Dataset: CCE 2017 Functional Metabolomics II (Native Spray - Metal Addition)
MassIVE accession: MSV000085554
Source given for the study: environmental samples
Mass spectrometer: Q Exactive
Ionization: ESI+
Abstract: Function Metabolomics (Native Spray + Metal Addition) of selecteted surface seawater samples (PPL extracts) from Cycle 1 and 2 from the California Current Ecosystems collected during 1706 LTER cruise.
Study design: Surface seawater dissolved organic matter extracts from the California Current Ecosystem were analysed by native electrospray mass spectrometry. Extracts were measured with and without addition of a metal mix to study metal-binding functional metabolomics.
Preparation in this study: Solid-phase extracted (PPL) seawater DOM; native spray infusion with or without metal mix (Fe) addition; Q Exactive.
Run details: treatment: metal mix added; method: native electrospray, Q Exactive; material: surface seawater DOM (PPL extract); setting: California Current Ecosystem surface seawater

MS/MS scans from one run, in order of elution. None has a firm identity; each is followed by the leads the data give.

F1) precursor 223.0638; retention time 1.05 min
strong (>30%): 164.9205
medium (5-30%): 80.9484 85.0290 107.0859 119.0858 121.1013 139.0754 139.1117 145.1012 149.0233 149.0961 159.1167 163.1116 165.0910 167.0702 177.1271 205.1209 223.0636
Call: By mass alone: 119.0858 C9H11+, 107.0859 C8H11+, 85.0290 C4H5O2+. No formula scored well. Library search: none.

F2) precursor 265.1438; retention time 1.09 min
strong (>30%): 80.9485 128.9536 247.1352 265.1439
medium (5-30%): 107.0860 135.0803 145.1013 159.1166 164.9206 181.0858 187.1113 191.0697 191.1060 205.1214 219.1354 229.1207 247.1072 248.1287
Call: Mass differences fit H2O to 247.1352. The ion is C15H21O4+.

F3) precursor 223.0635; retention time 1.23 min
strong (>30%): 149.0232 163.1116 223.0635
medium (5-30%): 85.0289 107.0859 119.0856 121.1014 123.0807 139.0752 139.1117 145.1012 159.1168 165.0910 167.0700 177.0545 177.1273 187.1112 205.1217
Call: By mass alone: 119.0856 C9H11+, 107.0859 C8H11+, 85.0289 C4H5O2+. No formula scored well. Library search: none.

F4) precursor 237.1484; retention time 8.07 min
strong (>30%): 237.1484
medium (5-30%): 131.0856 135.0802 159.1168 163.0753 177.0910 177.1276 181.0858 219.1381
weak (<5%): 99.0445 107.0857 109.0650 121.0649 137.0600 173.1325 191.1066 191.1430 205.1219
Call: Mass differences fit H2O to 219.1381, CH2O2 to 191.1430, C4H8 to 181.0858, C2H4O2 to 177.1276. Ion C14H21O3+, likely [M+H]+ of C14H20O3; structure open.

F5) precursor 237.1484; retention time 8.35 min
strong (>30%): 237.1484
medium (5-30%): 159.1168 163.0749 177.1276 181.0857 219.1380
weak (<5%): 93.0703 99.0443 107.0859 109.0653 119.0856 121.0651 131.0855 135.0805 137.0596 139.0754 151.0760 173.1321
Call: Mass differences fit H2O to 219.1380, C4H8 to 181.0857, C2H4O2 to 177.1276, CH2O2 + H2O to 173.1321. Ion C14H21O3+, likely [M+H]+ of C14H20O3; structure open.

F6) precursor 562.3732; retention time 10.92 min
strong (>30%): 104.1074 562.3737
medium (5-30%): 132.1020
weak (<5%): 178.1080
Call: Tentatively LDGCC 22:6, CCC=CCC=CCC=CCC=CCC=CCC=CCCC(=O)OCC(O)COC(OCC[N+](C)(C)C)C(=O)[O-] or a related isomer (C32H51NO7, [M+H]+). Class: Glycerolipids.
Ranked candidates for C32H51NO7 [M+H]+: LDGCC 22:6, CCC=CCC=CCC=CCC=CCC=CCC=CCCC(=O)OCC(O)COC(OCC[N+](C)(C)C)C(=O)[O-] (0.66); CCC=CCC=CCC=CCC=CCC=CCC=CCCC(=O)OC(CO)COC(OCC[N+](C)(C)C)C(=O)[O-] (in silico) (0.03); other (0.31)

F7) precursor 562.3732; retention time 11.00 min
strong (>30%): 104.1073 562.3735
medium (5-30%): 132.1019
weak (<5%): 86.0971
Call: Tentatively LDGCC 22:6, CCC=CCC=CCC=CCC=CCC=CCC=CCCC(=O)OCC(O)COC(OCC[N+](C)(C)C)C(=O)[O-] or a related isomer (C32H51NO7, [M+H]+).
Ranked candidates for C32H51NO7 [M+H]+: LDGCC 22:6, CCC=CCC=CCC=CCC=CCC=CCC=CCCC(=O)OCC(O)COC(OCC[N+](C)(C)C)C(=O)[O-] (0.66); CCC=CCC=CCC=CCC=CCC=CCC=CCCC(=O)OC(CO)COC(OCC[N+](C)(C)C)C(=O)[O-] (in silico) (0.03); other (0.31)

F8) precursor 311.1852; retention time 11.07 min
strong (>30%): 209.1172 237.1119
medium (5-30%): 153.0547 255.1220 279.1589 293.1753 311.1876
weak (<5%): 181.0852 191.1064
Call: Ion C17H27O5+, likely [M+H]+ of C17H26O5; structure open.

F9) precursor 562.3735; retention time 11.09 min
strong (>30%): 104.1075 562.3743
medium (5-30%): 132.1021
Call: Tentatively LDGCC 22:6, CCC=CCC=CCC=CCC=CCC=CCC=CCCC(=O)OCC(O)COC(OCC[N+](C)(C)C)C(=O)[O-] or a related isomer (C32H51NO7, [M+H]+). Class: Glycerolipids.
Ranked candidates for C32H51NO7 [M+H]+: LDGCC 22:6, CCC=CCC=CCC=CCC=CCC=CCC=CCCC(=O)OCC(O)COC(OCC[N+](C)(C)C)C(=O)[O-] (0.67); CCC=CCC=CCC=CCC=CCC=CCC=CCCC(=O)OC(CO)COC(OCC[N+](C)(C)C)C(=O)[O-] (in silico) (0.03); other (0.30)

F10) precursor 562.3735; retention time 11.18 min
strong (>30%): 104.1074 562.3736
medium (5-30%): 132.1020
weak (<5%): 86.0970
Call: Tentatively LDGCC 22:6, CCC=CCC=CCC=CCC=CCC=CCC=CCCC(=O)OCC(O)COC(OCC[N+](C)(C)C)C(=O)[O-] or a related isomer (C32H51NO7, [M+H]+). Class: Glycerolipids.
Ranked candidates for C32H51NO7 [M+H]+: LDGCC 22:6, CCC=CCC=CCC=CCC=CCC=CCC=CCCC(=O)OCC(O)COC(OCC[N+](C)(C)C)C(=O)[O-] (0.67); CCC=CCC=CCC=CCC=CCC=CCC=CCCC(=O)OC(CO)COC(OCC[N+](C)(C)C)C(=O)[O-] (in silico) (0.03); other (0.30)

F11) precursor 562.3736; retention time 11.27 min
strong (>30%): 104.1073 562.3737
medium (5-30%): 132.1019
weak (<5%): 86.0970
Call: Tentatively LDGCC 22:6, CCC=CCC=CCC=CCC=CCC=CCC=CCCC(=O)OCC(O)COC(OCC[N+](C)(C)C)C(=O)[O-] or a related isomer (C32H51NO7, [M+H]+).
Ranked candidates for C32H51NO7 [M+H]+: LDGCC 22:6, CCC=CCC=CCC=CCC=CCC=CCC=CCCC(=O)OCC(O)COC(OCC[N+](C)(C)C)C(=O)[O-] (0.67); CCC=CCC=CCC=CCC=CCC=CCC=CCCC(=O)OC(CO)COC(OCC[N+](C)(C)C)C(=O)[O-] (in silico) (0.03); other (0.30)

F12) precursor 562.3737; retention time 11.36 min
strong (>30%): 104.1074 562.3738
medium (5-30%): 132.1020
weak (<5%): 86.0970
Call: Tentatively LDGCC 22:6, CCC=CCC=CCC=CCC=CCC=CCC=CCCC(=O)OCC(O)COC(OCC[N+](C)(C)C)C(=O)[O-] or a related isomer (C32H51NO7, [M+H]+). Class: Glycerolipids.
Ranked candidates for C32H51NO7 [M+H]+: LDGCC 22:6, CCC=CCC=CCC=CCC=CCC=CCC=CCCC(=O)OCC(O)COC(OCC[N+](C)(C)C)C(=O)[O-] (0.67); CCC=CCC=CCC=CCC=CCC=CCC=CCCC(=O)OC(CO)COC(OCC[N+](C)(C)C)C(=O)[O-] (in silico) (0.03); other (0.30)

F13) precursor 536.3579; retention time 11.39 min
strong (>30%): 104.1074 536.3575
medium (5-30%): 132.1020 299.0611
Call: By mass alone: 132.1020 C6H14NO2+, 104.1074 C5H14NO+. Commonly read as 104.1074 (choline), though other structures fit. Ranked ion formulas (unconfirmed): C30H50NO7+, score 0.86. Top candidate: [M+H]+ of C30H49NO7. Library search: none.

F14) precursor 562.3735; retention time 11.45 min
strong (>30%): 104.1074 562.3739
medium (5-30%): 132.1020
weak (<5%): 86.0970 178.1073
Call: Tentatively LDGCC 22:6, CCC=CCC=CCC=CCC=CCC=CCC=CCCC(=O)OCC(O)COC(OCC[N+](C)(C)C)C(=O)[O-] or a related isomer (C32H51NO7, [M+H]+). Class: Glycerolipids.
Ranked candidates for C32H51NO7 [M+H]+: LDGCC 22:6, CCC=CCC=CCC=CCC=CCC=CCC=CCCC(=O)OCC(O)COC(OCC[N+](C)(C)C)C(=O)[O-] (0.67); CCC=CCC=CCC=CCC=CCC=CCC=CCCC(=O)OC(CO)COC(OCC[N+](C)(C)C)C(=O)[O-] (in silico) (0.03); other (0.30)

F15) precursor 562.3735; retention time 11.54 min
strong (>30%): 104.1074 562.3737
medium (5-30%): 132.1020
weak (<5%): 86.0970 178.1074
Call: Tentatively LDGCC 22:6, CCC=CCC=CCC=CCC=CCC=CCC=CCCC(=O)OCC(O)COC(OCC[N+](C)(C)C)C(=O)[O-] or a related isomer (C32H51NO7, [M+H]+). Class: Glycerolipids.
Ranked candidates for C32H51NO7 [M+H]+: LDGCC 22:6, CCC=CCC=CCC=CCC=CCC=CCC=CCCC(=O)OCC(O)COC(OCC[N+](C)(C)C)C(=O)[O-] (0.67); CCC=CCC=CCC=CCC=CCC=CCC=CCCC(=O)OC(CO)COC(OCC[N+](C)(C)C)C(=O)[O-] (in silico) (0.03); other (0.30)

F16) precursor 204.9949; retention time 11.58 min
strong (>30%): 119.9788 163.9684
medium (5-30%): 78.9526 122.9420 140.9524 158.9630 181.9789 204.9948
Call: Reads as inorganic or metal-containing ion.

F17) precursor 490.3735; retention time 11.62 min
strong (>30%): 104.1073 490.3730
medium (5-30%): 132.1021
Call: Likely LDGCC 16:0, CCCCCCCCCCCCCCCC(=O)OCC(O)COC(OCC[N+](C)(C)C)C(=O)[O-] or a close isomer (C26H51NO7, [M+H]+).
Ranked candidates for C26H51NO7 [M+H]+: LDGCC 16:0, CCCCCCCCCCCCCCCC(=O)OCC(O)COC(OCC[N+](C)(C)C)C(=O)[O-] (0.84); other (0.16)

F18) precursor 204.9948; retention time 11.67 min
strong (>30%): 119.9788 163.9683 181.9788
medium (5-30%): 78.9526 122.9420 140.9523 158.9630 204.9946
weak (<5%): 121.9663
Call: Reads as inorganic or metal-containing ion.

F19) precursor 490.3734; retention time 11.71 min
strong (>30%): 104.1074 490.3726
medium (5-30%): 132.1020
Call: By mass alone: 132.1020 C6H14NO2+, 104.1074 C5H14NO+. Commonly read as 104.1074 (choline), though other structures fit. Ranked ion formulas (unconfirmed): C26H52NO7+, score 0.85. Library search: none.

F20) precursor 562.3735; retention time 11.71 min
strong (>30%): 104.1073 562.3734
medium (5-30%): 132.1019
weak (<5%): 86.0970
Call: Tentatively LDGCC 22:6, CCC=CCC=CCC=CCC=CCC=CCC=CCCC(=O)OCC(O)COC(OCC[N+](C)(C)C)C(=O)[O-] or a related isomer (C32H51NO7, [M+H]+). Class: Glycerolipids.
Ranked candidates for C32H51NO7 [M+H]+: LDGCC 22:6, CCC=CCC=CCC=CCC=CCC=CCC=CCCC(=O)OCC(O)COC(OCC[N+](C)(C)C)C(=O)[O-] (0.66); CCC=CCC=CCC=CCC=CCC=CCC=CCCC(=O)OC(CO)COC(OCC[N+](C)(C)C)C(=O)[O-] (in silico) (0.03); other (0.31)

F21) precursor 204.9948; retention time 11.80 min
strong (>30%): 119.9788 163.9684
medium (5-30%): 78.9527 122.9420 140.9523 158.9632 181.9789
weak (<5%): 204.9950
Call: Reads as inorganic or metal-containing ion.

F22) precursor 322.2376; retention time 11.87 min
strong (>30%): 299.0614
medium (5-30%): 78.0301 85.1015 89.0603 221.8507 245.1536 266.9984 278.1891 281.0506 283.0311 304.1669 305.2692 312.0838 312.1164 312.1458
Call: By mass alone: 89.0603 C4H9O2+, 85.1015 C6H13+. No formula scored well. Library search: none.

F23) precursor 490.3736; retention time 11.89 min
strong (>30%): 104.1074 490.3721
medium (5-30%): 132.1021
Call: By mass alone: 132.1021 C6H14NO2+, 104.1074 C5H14NO+. Commonly read as 104.1074 (choline), though other structures fit. Ranked ion formulas (unconfirmed): C26H52NO7+, score 0.74. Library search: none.

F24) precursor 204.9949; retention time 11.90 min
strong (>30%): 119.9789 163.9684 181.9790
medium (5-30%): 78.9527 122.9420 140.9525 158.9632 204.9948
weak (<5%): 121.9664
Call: Reads as inorganic or metal-containing ion.

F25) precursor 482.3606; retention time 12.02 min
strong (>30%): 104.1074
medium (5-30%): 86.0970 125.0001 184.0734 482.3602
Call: Probably LPC O-16:0, C24H52NO6P, as [M+H]+.
